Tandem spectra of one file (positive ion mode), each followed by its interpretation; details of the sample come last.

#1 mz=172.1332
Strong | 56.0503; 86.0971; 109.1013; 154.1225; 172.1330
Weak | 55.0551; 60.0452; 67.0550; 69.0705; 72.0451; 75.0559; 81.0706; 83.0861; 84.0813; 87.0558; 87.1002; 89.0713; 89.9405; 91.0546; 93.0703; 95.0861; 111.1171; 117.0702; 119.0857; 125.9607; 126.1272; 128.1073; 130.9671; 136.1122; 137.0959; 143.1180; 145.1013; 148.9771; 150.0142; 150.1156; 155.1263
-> C9H18NO2+; most likely C9H17NO2 as [M+H]+. No structure assigned. Confidence 0.74. It comes off at 158 s.
Assigned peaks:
- m/z 172.1330 precursor
- m/z 154.1225 C9H16NO+ (H2O lost)
- m/z 137.0959 C9H13O+ (H2O + NH3 lost)
- m/z 136.1122 C9H14N+ (2 H2O lost)
- m/z 128.1073 C7H14NO+ (C2H4O lost)
- m/z 119.0857 C9H11+ (2 H2O + NH3 lost)
- m/z 111.1171 C8H15+ (CH3NO2 lost)
- m/z 109.1013 C8H13+ (CH5NO2 lost)
- m/z 95.0861 C7H11+ (C2H7NO2 lost)
- m/z 93.0703 C7H9+ (C2H9NO2 lost)
- m/z 91.0546 C7H7+ (C2H11NO2 lost)
- m/z 86.0971 C5H12N+ (C4H6O2 lost)
- m/z 72.0451 C3H6NO+
- m/z 69.0705 C5H9+
- m/z 67.0550 C5H7+
- m/z 56.0503 C3H6N+

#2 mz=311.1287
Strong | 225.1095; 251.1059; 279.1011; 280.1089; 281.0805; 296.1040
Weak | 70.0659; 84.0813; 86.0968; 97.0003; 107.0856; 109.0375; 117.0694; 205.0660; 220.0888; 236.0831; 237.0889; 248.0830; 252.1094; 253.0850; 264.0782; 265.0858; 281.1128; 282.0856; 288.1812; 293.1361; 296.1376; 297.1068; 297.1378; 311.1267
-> C19H19O4+; most likely C19H18O4 as [M+H]+. No structure assigned. Confidence 0.88. It comes off at 165 s.
Chance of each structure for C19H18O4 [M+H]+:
- COc1ccc2c(c1)C#CCc1cc(OC)c(OC)c(OC)c1-2: 20%
- none of these: 80%
Assigned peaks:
- m/z 311.1267 precursor
- m/z 296.1040 C18H16O4+•
- m/z 281.0805 C17H13O4+ (C2H6 lost)
- m/z 280.1089 C18H16O3+•
- m/z 279.1011 C18H15O3+ (CH4O lost)
- m/z 265.0858 C17H13O3+ (C2H6O lost)
- m/z 251.1059 C17H15O2+ (C2H4O2 lost)

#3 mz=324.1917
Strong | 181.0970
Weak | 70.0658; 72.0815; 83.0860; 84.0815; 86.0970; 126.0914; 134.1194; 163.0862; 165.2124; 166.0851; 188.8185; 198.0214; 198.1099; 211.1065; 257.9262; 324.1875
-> Tentative composition C16H26N3O4+. This ion alone may not settle the call. Confidence 0.54. It comes off at 160 s.
Assigned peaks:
- m/z 181.0970 C9H13N2O2+
- m/z 163.0862 C9H11N2O+
- m/z 126.0914 C7H12NO+
- m/z 86.0970 C5H12N+

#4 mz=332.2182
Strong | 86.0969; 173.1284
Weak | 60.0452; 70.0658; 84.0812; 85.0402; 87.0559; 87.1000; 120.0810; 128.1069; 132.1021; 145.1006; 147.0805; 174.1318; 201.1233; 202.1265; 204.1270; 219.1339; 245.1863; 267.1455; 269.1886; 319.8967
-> Tentatively Ser-Ile-Leu, CCC(C)C(NC(=O)C(N)CO)C(=O)NC(CC(C)C)C(=O)O or a related isomer (C15H29N3O5, [M+H]+). Class: Carboxylic acids and derivatives. Confidence 0.51. It comes off at 164 s.
Chance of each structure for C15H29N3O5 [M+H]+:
- Ser-Ile-Ile, CCC(C)C(NC(=O)C(NC(=O)C(N)CO)C(C)CC)C(=O)O: 16%
- Ser-Ile-Leu, CCC(C)C(NC(=O)C(N)CO)C(=O)NC(CC(C)C)C(=O)O: 10%
- Ser-Leu-Leu, CC(C)CC(NC(=O)C(CC(C)C)NC(=O)C(N)CO)C(=O)O: 4%
- Ser-Leu-Ile, CCC(C)C(NC(=O)C(CC(C)C)NC(=O)C(N)CO)C(=O)O: 4%
- none of these: 66%
Assigned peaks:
- m/z 201.1233 C9H17N2O3+
- m/z 173.1284 C8H17N2O2+
- m/z 132.1021 C6H14NO2+
- m/z 87.0559 C3H7N2O+
- m/z 86.0969 C5H12N+
- m/z 60.0452 C2H6NO+

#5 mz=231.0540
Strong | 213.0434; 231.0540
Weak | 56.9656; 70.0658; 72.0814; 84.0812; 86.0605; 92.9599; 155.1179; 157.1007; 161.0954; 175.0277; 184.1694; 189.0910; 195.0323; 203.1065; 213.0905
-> Reads as metal adduct ion. A better scan would help confirm this. Confidence 0.93. It comes off at 162 s.

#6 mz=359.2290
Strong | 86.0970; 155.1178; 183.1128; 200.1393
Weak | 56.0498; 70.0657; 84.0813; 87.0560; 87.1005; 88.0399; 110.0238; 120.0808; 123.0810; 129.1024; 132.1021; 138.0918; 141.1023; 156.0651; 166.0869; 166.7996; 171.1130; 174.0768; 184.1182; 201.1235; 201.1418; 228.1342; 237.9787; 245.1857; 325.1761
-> Tentatively Asn-Leu-Ile, CCC(C)C(NC(=O)C(CC(C)C)NC(=O)C(N)CC(N)=O)C(=O)O or a related isomer (C16H30N4O5, [M+H]+). Class: Polypeptides. Confidence 0.52. It comes off at 163 s.
Assigned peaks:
- m/z 245.1857 C12H25N2O3+
- m/z 228.1342 C10H18N3O3+
- m/z 201.1235 C9H17N2O3+
- m/z 200.1393 C9H18N3O2+
- m/z 183.1128 C9H15N2O2+
- m/z 166.0869 C9H12NO2+
- m/z 155.1178 C8H15N2O+
- m/z 141.1023 C7H13N2O+
- m/z 138.0918 C8H12NO+
- m/z 132.1021 C6H14NO2+
- m/z 88.0399 C3H6NO2+
- m/z 87.0560 C3H7N2O+
- m/z 86.0970 C5H12N+
- m/z 84.0813 C5H10N+
- m/z 70.0657 C4H8N+

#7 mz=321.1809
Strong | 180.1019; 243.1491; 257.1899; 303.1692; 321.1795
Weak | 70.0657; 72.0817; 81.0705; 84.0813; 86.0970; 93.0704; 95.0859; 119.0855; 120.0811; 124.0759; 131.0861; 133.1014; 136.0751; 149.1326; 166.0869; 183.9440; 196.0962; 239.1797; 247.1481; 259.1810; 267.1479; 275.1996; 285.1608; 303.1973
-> Tentative composition C17H25N2O4+. Confidence 0.59. It comes off at 165 s.
Assigned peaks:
- m/z 321.1795 precursor
- m/z 285.1608 C17H21N2O2+ (2 H2O lost)
- m/z 259.1810 C16H23N2O+ (CH2O3 lost)
- m/z 243.1491 C15H19N2O+ (C2H6O3 lost)
- m/z 196.0962 C10H14NO3+
- m/z 180.1019 C10H14NO2+
- m/z 166.0869 C9H12NO2+
- m/z 149.1326 C11H17+
- m/z 136.0751 C8H10NO+
- m/z 133.1014 C10H13+
- m/z 131.0861 C10H11+
- m/z 124.0759 C7H10NO+
- m/z 120.0811 C8H10N+
- m/z 119.0855 C9H11+
- m/z 95.0859 C7H11+
- m/z 93.0704 C7H9+
- m/z 86.0970 C5H12N+
- m/z 84.0813 C5H10N+
- m/z 81.0705 C6H9+
- m/z 72.0817 C4H10N+
- m/z 70.0657 C4H8N+

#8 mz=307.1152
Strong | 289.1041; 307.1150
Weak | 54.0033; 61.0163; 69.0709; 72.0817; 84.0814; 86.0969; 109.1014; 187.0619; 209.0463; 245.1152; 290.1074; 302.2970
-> Mass differences fit H2O to 289.1041. Low-mass fragments fit 109.1014 C8H13+, 86.0969 C5H12N+, 84.0814 C5H10N+. It comes off at 162 s.

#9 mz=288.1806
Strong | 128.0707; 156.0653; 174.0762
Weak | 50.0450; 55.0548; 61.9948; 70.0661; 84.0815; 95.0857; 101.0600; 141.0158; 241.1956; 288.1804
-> C14H26NO5+; most likely C14H25NO5 as [M+H]+. No structure assigned. Confidence 0.88. It comes off at 165 s.
Assigned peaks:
- m/z 288.1804 precursor
- m/z 174.0762 C7H12NO4+
- m/z 156.0653 C7H10NO3+
- m/z 128.0707 C6H10NO2+
- m/z 101.0600 C5H9O2+
- m/z 95.0857 C7H11+
- m/z 84.0815 C5H10N+
- m/z 70.0661 C4H8N+
- m/z 55.0548 C4H7+

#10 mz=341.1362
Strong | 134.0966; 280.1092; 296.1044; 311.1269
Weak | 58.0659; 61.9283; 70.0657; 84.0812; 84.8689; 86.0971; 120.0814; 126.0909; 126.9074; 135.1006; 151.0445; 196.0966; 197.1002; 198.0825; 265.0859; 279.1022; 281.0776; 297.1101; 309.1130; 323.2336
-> Mass differences fit CH2O to 311.1269. Low-mass fragments fit 134.0966 C9H12N+, 120.0814 C8H10N+, 86.0971 C5H12N+, 84.0812 C5H10N+, 70.0657 C4H8N+. It comes off at 168 s.

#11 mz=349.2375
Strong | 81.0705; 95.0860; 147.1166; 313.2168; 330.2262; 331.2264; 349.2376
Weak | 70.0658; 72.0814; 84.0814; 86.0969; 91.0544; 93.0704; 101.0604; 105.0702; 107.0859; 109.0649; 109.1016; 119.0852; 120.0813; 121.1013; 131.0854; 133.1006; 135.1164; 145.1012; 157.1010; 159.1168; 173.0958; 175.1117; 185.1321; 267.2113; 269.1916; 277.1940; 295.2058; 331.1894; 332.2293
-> Mass differences fit H2O to 331.2264, 2 H2O to 313.2168, 3 H2O to 295.2058. Low-mass fragments fit 159.1168 C12H15+, 157.1010 C12H13+, 147.1166 C11H15+, 145.1012 C11H13+, 135.1164 C10H15+, 131.0854 C10H11+, 121.1013 C9H13+, 120.0813 C8H10N+, 119.0852 C9H11+, 109.1016 C8H13+, 109.0649 C7H9O+, 107.0859 C8H11+, 105.0702 C8H9+, 101.0604 C5H9O2+, 95.0860 C7H11+, 93.0704 C7H9+, 91.0544 C7H7+, 86.0969 C5H12N+, 84.0814 C5H10N+, 81.0705 C6H9+, 72.0814 C4H10N+. Often a marker: 86.0969 (leucine or isoleucine immonium), 84.0814 (lysine or pipecolate immonium); isomers are possible. It comes off at 160 s.

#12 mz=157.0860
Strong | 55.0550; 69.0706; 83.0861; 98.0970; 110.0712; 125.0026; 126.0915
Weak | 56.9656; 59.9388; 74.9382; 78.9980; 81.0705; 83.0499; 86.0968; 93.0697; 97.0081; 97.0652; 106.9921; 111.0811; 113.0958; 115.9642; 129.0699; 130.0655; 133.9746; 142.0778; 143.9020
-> Mass differences fit C2H2O3 to 83.0861. Low-mass fragments fit 113.0958 C7H13O+, 111.0811 C7H11O+, 110.0712 C5H8N3+, 93.0697 C7H9+, 83.0861 C6H11+. Often a marker: 110.0712 (histidine immonium); isomers are possible. It comes off at 161 s.

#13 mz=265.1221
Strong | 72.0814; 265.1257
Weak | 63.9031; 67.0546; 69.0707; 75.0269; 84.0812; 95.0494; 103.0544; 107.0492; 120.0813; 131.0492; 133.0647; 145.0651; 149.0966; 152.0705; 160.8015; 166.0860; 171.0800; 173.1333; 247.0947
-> Low-mass fragments fit 149.0966 C10H13O+, 120.0813 C8H10N+, 107.0492 C7H7O+, 103.0544 C8H7+, 95.0494 C6H7O+, 84.0812 C5H10N+, 72.0814 C4H10N+, 67.0546 C5H7+. It comes off at 168 s.

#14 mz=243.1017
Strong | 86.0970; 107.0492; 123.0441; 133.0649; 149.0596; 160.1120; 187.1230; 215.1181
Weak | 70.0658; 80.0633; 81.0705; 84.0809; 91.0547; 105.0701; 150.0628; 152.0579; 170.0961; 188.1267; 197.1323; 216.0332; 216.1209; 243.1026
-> Low-mass fragments fit 170.0961 C12H12N+, 123.0441 C7H7O2+, 107.0492 C7H7O+, 105.0701 C8H9+, 91.0547 C7H7+, 86.0970 C5H12N+, 81.0705 C6H9+. Often a marker: 86.0970 (leucine or isoleucine immonium); isomers are possible. It comes off at 166 s.

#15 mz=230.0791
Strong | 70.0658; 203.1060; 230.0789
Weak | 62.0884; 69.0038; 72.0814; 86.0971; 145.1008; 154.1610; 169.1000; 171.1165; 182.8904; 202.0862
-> Tentative composition C11H13NNaO3+. This ion alone may not settle the call. Confidence 0.77. It comes off at 164 s.
Assigned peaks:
- m/z 230.0789 precursor
- m/z 72.0814 C4H10N+
- m/z 70.0658 C4H8N+

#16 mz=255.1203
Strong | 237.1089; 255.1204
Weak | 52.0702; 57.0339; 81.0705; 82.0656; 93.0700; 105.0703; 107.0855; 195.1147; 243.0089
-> Tentative composition C11H20NaO5+. It comes off at 167 s.

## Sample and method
Source: Rattus norvegicus
Mass spectrometer: Q Exactive
This injection: time: time point 2; treatment: control diet; extract: methanol-water methanol-water (1:1); latitude and longitude as deposited: 42.06 N, 87.67 W; material: feces; method: C18 reverse phase, positive mode, Q Exactive; strain: Sprague Dawley
Data set: ONR Primary - Stool and Plasma
